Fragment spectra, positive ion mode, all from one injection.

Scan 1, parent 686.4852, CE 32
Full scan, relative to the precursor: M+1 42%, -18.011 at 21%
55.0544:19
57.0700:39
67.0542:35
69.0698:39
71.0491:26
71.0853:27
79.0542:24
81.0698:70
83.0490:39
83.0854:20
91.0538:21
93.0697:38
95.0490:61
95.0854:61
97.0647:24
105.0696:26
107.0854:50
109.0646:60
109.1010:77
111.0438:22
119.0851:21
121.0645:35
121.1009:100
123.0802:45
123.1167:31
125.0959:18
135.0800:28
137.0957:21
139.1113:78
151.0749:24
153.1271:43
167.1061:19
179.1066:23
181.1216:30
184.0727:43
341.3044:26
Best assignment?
Small ions: 119.0851 C9H11+, 109.1010 C8H13+, 107.0854 C8H11+, 105.0696 C8H9+, 95.0854 C7H11+, 93.0697 C7H9+, 91.0538 C7H7+, 83.0854 C6H11+, 81.0698 C6H9+, 79.0542 C6H7+, 71.0853 C5H11+, 69.0698 C5H9+, 67.0542 C5H7+, 57.0700 C4H9+, 55.0544 C4H7+. Commonly read as 91.0538 (benzyl or tropylium), though other structures fit. Tentative formulas, best first: C37H68NO10+ (100% of fragment height). It comes off at 432 s.

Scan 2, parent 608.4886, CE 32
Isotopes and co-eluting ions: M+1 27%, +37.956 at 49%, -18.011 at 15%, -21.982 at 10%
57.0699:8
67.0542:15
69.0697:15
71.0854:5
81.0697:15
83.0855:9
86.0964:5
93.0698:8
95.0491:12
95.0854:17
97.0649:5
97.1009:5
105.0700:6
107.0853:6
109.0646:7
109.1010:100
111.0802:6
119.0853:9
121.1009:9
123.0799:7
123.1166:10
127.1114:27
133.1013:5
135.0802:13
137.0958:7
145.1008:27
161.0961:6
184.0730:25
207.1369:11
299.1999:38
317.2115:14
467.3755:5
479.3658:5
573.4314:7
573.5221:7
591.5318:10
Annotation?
Likely formula C36H62O6 ([M+NH4]+, ion C36H66NO6+). Estimated probability 0.87. It comes off at 433 s.
Assigned peaks: m/z 57.0699 C4H9+; m/z 67.0542 C5H7+; m/z 69.0697 C5H9+; m/z 71.0854 C5H11+; m/z 81.0697 C6H9+; m/z 83.0855 C6H11+; m/z 93.0698 C7H9+; m/z 95.0491 C6H7O+; m/z 95.0854 C7H11+; m/z 97.0649 C6H9O+; m/z 97.1009 C7H13+; m/z 105.0700 C8H9+; m/z 107.0853 C8H11+; m/z 109.0646 C7H9O+; m/z 109.1010 C8H13+; m/z 111.0802 C7H11O+; m/z 119.0853 C9H11+; m/z 127.1114 C8H15O+; m/z 133.1013 C10H13+; m/z 135.0802 C9H11O+; m/z 137.0958 C9H13O+; m/z 145.1008 C11H13+; m/z 161.0961 C11H13O+; m/z 184.0730 C9H12O4+•; m/z 207.1369 C13H19O2+; m/z 299.1999 C20H27O2+; m/z 317.2115 C20H29O3+; m/z 467.3755 C28H51O5+

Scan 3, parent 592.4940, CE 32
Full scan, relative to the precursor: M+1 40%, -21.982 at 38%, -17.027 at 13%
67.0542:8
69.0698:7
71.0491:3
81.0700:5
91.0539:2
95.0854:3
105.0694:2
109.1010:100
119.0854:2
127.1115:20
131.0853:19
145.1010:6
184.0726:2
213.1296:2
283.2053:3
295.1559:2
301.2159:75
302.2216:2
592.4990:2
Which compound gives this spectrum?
Likely formula C36H62O5 ([M+NH4]+, ion C36H66NO5+). Estimated probability 0.81. It comes off at 435 s.
Assigned peaks: m/z 67.0542 C5H7+; m/z 69.0698 C5H9+; m/z 81.0700 C6H9+; m/z 109.1010 C8H13+; m/z 127.1115 C8H15O+; m/z 131.0853 C10H11+; m/z 145.1010 C11H13+; m/z 301.2159 C20H29O2+; m/z 592.4990 precursor

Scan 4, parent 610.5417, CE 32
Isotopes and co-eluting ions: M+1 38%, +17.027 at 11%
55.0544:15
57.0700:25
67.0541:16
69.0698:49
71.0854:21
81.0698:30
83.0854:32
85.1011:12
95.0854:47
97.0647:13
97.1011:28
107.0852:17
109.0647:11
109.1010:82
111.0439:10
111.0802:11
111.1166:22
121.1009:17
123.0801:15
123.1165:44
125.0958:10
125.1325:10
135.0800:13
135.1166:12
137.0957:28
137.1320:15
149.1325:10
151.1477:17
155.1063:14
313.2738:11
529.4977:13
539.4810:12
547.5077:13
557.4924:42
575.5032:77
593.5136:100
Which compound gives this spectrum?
Tentatively reticulation-1, CCCCCCCCCCCCC(O)C1CCC(C(O)CCCCCCCCCCCCCCC2=CC(C)OC2=O)O1 or a related isomer (C37H68O5, [M+NH4]+). Estimated probability 0.51. It comes off at 436 s.
Assigned peaks: m/z 55.0544 C4H7+; m/z 57.0700 C4H9+; m/z 67.0541 C5H7+; m/z 69.0698 C5H9+; m/z 71.0854 C5H11+; m/z 81.0698 C6H9+; m/z 83.0854 C6H11+; m/z 85.1011 C6H13+; m/z 95.0854 C7H11+; m/z 97.0647 C6H9O+; m/z 97.1011 C7H13+; m/z 107.0852 C8H11+; m/z 109.0647 C7H9O+; m/z 109.1010 C8H13+; m/z 111.0439 C6H7O2+; m/z 111.0802 C7H11O+; m/z 111.1166 C8H15+; m/z 125.0958 C8H13O+; m/z 125.1325 C9H17+; m/z 135.0800 C9H11O+; m/z 135.1166 C10H15+; m/z 137.0957 C9H13O+; m/z 137.1320 C10H17+; m/z 149.1325 C11H17+; m/z 151.1477 C11H19+; m/z 155.1063 C9H15O2+; m/z 313.2738 C19H37O3+; m/z 529.4977 C36H65O2+ (loss of CH7NO3); m/z 539.4810 C37H63O2+ (loss of H9NO3); m/z 547.5077 C36H67O3+ (loss of CH5NO2); m/z 557.4924 C37H65O3+ (loss of 2 H2O + NH3); m/z 575.5032 C37H67O4+ (loss of H2O + NH3); m/z 593.5136 C37H69O5+ (loss of NH3)
Candidates for C37H68O5 [M+NH4]+, with the chance of each: reticulation-1, CCCCCCCCCCCCC(O)C1CCC(C(O)CCCCCCCCCCCCCCC2=CC(C)OC2=O)O1, p=12%; CCCCCCCCCCC(O)C1CCC(C(O)CCCCCCCCCCCCCCCCC2=CC(C)OC2=O)O1, p=4%; CCCCCC=CCC=CCCCCCCCC(=O)C(O)(C(=O)CCCCCCCCCCCCCCC)C(O)CO, p=4%; uvariamicin-I, CCCCCCCCCCCCCCC(O)C1CCC(C(O)CCCCCCCCCCCCC2=CC(C)OC2=O)O1, p=3%; Uvariamicin IV, CCCCCCCCCCCCCCCCC(O)C1CCC(C(O)CCCCCCCCCCC2=CC(C)OC2=O)O1, p=3%; not listed, p=74%

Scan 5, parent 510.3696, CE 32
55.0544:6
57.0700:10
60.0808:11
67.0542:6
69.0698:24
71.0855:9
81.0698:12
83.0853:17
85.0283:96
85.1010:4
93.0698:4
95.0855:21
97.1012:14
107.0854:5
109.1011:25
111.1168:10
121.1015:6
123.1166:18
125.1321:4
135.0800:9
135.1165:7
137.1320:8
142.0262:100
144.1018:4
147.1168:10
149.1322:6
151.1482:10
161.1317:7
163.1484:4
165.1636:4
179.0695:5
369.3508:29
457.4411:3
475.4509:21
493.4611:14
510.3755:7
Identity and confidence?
Tentatively CC(C)CCCC(C)C1CCC2C3CC=C4CC(OP(=O)(O)OCCN)CCC4(C)C3CCC12C or a related isomer (C29H52NO4P, [M+H]+). Estimated probability 0.51. The spectrum may be mixed. It comes off at 446 s.
Assigned peaks: m/z 55.0544 C4H7+; m/z 57.0700 C4H9+; m/z 60.0808 C3H10N+; m/z 67.0542 C5H7+; m/z 69.0698 C5H9+; m/z 71.0855 C5H11+; m/z 81.0698 C6H9+; m/z 83.0853 C6H11+; m/z 85.1010 C6H13+; m/z 93.0698 C7H9+; m/z 95.0855 C7H11+; m/z 97.1012 C7H13+; m/z 107.0854 C8H11+; m/z 109.1011 C8H13+; m/z 111.1168 C8H15+; m/z 125.1321 C9H17+; m/z 135.0800 C9H11O+; m/z 135.1165 C10H15+; m/z 137.1320 C10H17+; m/z 142.0262 C2H9NO4P+; m/z 147.1168 C11H15+; m/z 149.1322 C11H17+; m/z 151.1482 C11H19+; m/z 161.1317 C12H17+; m/z 369.3508 C27H45+; m/z 510.3755 precursor

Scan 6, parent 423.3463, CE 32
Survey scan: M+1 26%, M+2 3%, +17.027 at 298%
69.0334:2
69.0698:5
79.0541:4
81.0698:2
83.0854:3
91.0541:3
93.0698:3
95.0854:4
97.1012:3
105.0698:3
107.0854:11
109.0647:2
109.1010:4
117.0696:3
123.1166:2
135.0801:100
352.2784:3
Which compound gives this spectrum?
Ion formula probably C26H47O4+. Estimated probability 0.69. It comes off at 446 s.
Assigned peaks: m/z 69.0698 C5H9+; m/z 107.0854 C8H11+; m/z 135.0801 C9H11O+

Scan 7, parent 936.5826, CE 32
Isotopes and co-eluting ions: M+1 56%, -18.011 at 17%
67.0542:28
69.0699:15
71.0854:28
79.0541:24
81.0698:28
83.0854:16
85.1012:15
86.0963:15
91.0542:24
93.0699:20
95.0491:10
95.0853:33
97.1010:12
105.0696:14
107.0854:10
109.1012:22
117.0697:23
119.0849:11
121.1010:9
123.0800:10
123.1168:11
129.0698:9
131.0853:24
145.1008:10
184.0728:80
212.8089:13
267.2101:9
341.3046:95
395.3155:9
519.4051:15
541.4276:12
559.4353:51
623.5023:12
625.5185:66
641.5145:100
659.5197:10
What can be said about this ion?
Small ions: 145.1008 C11H13+, 131.0853 C10H11+, 129.0698 C10H9+, 119.0849 C9H11+, 117.0697 C9H9+, 109.1012 C8H13+, 107.0854 C8H11+, 105.0696 C8H9+, 97.1010 C7H13+, 95.0853 C7H11+, 93.0699 C7H9+, 91.0542 C7H7+, 86.0963 C5H12N+, 85.1012 C6H13+, 83.0854 C6H11+, 81.0698 C6H9+, 79.0541 C6H7+, 71.0854 C5H11+, 69.0699 C5H9+, 67.0542 C5H7+. Commonly read as 91.0542 (benzyl or tropylium), though other structures fit. It comes off at 450 s.

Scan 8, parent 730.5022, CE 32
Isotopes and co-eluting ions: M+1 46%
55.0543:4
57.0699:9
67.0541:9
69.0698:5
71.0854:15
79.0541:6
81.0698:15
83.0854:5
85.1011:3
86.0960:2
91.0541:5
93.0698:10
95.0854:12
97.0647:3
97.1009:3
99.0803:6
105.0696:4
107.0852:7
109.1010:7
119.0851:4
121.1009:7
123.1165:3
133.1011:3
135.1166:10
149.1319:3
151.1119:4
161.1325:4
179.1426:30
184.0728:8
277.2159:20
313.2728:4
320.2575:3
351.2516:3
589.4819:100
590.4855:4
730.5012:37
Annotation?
Ion formula probably C39H73NO9P+. Estimated probability 0.86. It comes off at 452 s.
Assigned peaks: m/z 57.0699 C4H9+; m/z 67.0541 C5H7+; m/z 69.0698 C5H9+; m/z 71.0854 C5H11+; m/z 79.0541 C6H7+; m/z 81.0698 C6H9+; m/z 83.0854 C6H11+; m/z 91.0541 C7H7+; m/z 93.0698 C7H9+; m/z 95.0854 C7H11+; m/z 99.0803 C6H11O+; m/z 107.0852 C8H11+; m/z 109.1010 C8H13+; m/z 135.1166 C10H15+; m/z 179.1426 C12H19O+; m/z 184.0728 C5H15NO4P+; m/z 277.2159 C18H29O2+; m/z 313.2728 C19H37O3+; m/z 589.4819 C37H65O5+; m/z 730.5012 precursor

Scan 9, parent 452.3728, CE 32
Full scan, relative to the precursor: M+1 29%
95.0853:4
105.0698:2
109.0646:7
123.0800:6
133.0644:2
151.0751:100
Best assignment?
Tentative formulas, best first: C27H50NO4+ (95% of fragment height). Under C27H50NO4+: fragments: 151.0751 C9H11O2+, 109.0646 C7H9O+. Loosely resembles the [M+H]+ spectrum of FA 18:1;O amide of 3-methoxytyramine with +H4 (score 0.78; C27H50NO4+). It comes off at 458 s.

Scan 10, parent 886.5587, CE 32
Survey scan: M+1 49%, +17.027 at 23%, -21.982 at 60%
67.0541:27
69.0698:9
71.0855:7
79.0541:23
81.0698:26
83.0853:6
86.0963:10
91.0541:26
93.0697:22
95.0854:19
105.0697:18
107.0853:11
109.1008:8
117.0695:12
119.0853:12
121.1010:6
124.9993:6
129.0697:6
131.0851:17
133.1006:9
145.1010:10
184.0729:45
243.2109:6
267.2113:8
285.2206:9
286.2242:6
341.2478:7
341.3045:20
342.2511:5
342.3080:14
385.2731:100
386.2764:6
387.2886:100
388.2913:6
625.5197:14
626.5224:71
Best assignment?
Likely formula C50H80NO10P ([M+H]+, ion C50H81NO10P+). Class: Glycerophospholipids. Estimated probability 0.89. It comes off at 458 s.
Assigned peaks: m/z 67.0541 C5H7+; m/z 69.0698 C5H9+; m/z 71.0855 C5H11+; m/z 79.0541 C6H7+; m/z 81.0698 C6H9+; m/z 83.0853 C6H11+; m/z 86.0963 C5H12N+; m/z 91.0541 C7H7+; m/z 93.0697 C7H9+; m/z 95.0854 C7H11+; m/z 105.0697 C8H9+; m/z 107.0853 C8H11+; m/z 109.1008 C8H13+; m/z 117.0695 C9H9+; m/z 119.0853 C9H11+; m/z 124.9993 C2H6O4P+; m/z 129.0697 C10H9+; m/z 131.0851 C10H11+; m/z 133.1006 C10H13+; m/z 145.1010 C11H13+; m/z 184.0729 C5H15NO4P+; m/z 243.2109 C18H27+; m/z 267.2113 C20H27+; m/z 285.2206 C20H29O+; m/z 341.2478 C23H33O2+; m/z 341.3045 C21H41O3+; m/z 387.2886 C25H39O3+; m/z 626.5224 C37H73NO4P+

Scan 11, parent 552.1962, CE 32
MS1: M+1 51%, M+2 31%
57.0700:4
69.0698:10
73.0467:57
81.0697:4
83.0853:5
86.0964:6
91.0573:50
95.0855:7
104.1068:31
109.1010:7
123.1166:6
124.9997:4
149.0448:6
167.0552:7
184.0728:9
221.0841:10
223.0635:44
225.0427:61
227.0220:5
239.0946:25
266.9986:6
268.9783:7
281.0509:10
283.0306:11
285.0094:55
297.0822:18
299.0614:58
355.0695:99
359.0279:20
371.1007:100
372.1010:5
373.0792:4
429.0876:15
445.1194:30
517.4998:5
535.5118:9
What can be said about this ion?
Likely siloxane background ion. Estimated probability 0.95. It comes off at 459 s.

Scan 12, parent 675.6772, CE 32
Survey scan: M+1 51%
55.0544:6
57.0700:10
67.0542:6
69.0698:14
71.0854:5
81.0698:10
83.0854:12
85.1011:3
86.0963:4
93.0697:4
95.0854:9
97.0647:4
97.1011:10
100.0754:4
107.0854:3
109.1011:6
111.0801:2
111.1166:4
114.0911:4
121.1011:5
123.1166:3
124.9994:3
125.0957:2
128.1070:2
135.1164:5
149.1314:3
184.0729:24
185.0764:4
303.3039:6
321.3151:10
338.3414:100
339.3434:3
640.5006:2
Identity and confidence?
Ion formula probably C44H87N2O2+. Estimated probability 0.76. It comes off at 460 s.
Assigned peaks: m/z 55.0544 C4H7+; m/z 57.0700 C4H9+; m/z 67.0542 C5H7+; m/z 69.0698 C5H9+; m/z 71.0854 C5H11+; m/z 81.0698 C6H9+; m/z 83.0854 C6H11+; m/z 86.0963 C5H12N+; m/z 93.0697 C7H9+; m/z 95.0854 C7H11+; m/z 97.1011 C7H13+; m/z 109.1011 C8H13+; m/z 111.1166 C8H15+; m/z 135.1164 C10H15+; m/z 303.3039 C22H39+; m/z 321.3151 C22H41O+; m/z 338.3414 C22H44NO+

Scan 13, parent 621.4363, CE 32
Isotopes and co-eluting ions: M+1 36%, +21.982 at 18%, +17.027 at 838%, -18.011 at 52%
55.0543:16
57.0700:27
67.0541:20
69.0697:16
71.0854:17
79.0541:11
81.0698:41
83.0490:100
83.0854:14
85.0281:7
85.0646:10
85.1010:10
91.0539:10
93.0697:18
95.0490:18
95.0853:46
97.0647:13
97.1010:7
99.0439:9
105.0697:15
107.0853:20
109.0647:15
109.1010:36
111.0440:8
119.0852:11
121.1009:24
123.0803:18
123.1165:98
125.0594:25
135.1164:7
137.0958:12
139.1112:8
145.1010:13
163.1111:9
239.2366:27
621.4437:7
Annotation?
Ion formula probably C36H61O8+. Estimated probability 0.53. It comes off at 463 s.
Assigned peaks: m/z 55.0543 C4H7+; m/z 57.0700 C4H9+; m/z 67.0541 C5H7+; m/z 69.0697 C5H9+; m/z 71.0854 C5H11+; m/z 79.0541 C6H7+; m/z 81.0698 C6H9+; m/z 83.0490 C5H7O+; m/z 83.0854 C6H11+; m/z 85.0281 C4H5O2+; m/z 85.0646 C5H9O+; m/z 85.1010 C6H13+; m/z 91.0539 C7H7+; m/z 93.0697 C7H9+; m/z 95.0490 C6H7O+; m/z 95.0853 C7H11+; m/z 97.0647 C6H9O+; m/z 97.1010 C7H13+; m/z 99.0439 C5H7O2+; m/z 105.0697 C8H9+; m/z 107.0853 C8H11+; m/z 109.0647 C7H9O+; m/z 109.1010 C8H13+; m/z 111.0440 C6H7O2+; m/z 119.0852 C9H11+; m/z 125.0594 C7H9O2+; m/z 135.1164 C10H15+; m/z 137.0958 C9H13O+; m/z 139.1112 C9H15O+; m/z 145.1010 C11H13+; m/z 163.1111 C11H15O+; m/z 239.2366 C16H31O+

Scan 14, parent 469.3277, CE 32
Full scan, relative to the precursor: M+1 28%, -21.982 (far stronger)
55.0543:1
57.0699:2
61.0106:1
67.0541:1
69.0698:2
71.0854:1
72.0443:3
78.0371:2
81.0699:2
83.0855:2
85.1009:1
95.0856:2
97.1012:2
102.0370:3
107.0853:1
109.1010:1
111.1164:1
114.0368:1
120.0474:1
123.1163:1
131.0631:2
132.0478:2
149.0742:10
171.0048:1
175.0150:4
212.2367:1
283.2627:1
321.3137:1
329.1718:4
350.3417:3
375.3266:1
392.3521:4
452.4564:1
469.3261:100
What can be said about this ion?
Ion formula C28H46NaO4+; adduct and structure open. Another ion of the same compound would help confirm this. It comes off at 472 s.

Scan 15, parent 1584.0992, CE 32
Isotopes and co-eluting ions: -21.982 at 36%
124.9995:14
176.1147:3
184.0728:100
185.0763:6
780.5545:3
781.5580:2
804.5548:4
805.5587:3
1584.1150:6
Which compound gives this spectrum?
Ion formula probably C90H157N2O16P2+. It comes off at 478 s.
Assigned peaks: m/z 124.9995 C2H6O4P+; m/z 184.0728 C5H15NO4P+; m/z 1584.1150 precursor

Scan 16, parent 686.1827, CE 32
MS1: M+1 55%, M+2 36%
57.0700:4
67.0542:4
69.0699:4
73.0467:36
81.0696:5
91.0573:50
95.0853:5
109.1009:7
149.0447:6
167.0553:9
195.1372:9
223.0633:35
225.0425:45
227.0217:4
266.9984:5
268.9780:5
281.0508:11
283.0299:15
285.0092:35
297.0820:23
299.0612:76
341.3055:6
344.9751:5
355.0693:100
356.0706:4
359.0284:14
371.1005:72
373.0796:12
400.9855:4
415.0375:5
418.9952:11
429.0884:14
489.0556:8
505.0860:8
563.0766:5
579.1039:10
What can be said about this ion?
Small ions: 109.1009 C8H13+, 95.0853 C7H11+. It comes off at 483 s.

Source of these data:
Organism or sample type: Mus musculus
Instrument: Thermo Q Exactive HF hybrid Orbitrap
Run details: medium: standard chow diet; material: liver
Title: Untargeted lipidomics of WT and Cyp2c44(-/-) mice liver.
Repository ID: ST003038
